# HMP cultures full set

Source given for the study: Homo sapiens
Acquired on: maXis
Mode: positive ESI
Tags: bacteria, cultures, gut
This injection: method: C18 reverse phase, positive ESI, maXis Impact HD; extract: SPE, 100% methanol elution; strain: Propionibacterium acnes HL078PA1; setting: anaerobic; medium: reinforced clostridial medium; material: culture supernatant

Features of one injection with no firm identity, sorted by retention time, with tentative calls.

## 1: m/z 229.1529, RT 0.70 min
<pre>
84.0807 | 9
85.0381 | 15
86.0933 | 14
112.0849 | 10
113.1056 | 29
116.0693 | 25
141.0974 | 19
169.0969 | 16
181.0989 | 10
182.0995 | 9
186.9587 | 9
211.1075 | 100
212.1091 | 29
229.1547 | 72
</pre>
Ion formula C11H21N2O3+; adduct and structure open. This scan alone may not settle the call. Some main peaks are unassigned, so the spectrum may be mixed.

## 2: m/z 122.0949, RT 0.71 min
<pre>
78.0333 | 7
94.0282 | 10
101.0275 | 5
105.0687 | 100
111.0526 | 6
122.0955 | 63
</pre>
Mass differences fit NH3 to 105.0687. Small ions: 78.0333 C5H4N+.

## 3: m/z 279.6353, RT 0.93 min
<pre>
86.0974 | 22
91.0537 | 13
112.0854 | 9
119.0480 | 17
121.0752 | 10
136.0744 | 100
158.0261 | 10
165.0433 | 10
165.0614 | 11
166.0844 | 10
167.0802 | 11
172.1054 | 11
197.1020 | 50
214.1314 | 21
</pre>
Not annotated.

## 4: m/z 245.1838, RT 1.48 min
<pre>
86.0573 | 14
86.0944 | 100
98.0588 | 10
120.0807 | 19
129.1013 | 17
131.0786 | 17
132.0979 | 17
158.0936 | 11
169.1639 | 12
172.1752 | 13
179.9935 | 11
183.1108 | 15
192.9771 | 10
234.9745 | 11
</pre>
Ion formula C12H25N2O3+; adduct and structure open. This scan alone may not settle the call. Some main peaks are unassigned, so the spectrum may be mixed.

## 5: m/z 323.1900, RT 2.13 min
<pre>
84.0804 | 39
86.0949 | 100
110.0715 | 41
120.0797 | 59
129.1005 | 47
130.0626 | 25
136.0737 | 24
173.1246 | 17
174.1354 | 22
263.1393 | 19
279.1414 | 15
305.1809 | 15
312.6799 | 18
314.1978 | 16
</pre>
Small ions: 86.0949 C5H12N+, 84.0804 C5H10N+. Often a marker: 86.0949 (leucine or isoleucine immonium), 84.0804 (lysine or pipecolate immonium); isomers are possible.

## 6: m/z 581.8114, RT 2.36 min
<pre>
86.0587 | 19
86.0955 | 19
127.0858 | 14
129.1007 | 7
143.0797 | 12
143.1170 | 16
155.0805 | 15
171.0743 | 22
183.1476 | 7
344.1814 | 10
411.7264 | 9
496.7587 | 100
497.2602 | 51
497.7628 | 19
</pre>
Small ions: 86.0955 C5H12N+, 86.0587 C4H8NO+. Often a marker: 86.0955 (leucine or isoleucine immonium); isomers are possible.

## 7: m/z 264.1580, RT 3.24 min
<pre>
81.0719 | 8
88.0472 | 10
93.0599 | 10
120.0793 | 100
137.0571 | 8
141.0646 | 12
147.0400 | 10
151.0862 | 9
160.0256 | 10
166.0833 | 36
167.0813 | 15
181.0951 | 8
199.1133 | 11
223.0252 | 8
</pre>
Best ion formula, uncertain: C15H22NO3+.

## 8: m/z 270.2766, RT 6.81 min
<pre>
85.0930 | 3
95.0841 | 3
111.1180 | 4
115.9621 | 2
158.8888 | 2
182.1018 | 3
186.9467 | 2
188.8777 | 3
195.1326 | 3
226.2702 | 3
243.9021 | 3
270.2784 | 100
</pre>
Best ion formula, uncertain: C17H36NO+. This scan alone may not settle the call.

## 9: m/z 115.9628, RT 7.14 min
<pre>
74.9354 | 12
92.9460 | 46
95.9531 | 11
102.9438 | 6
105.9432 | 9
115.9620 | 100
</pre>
Reads as inorganic or metal-containing ion. This scan alone may not settle the call.
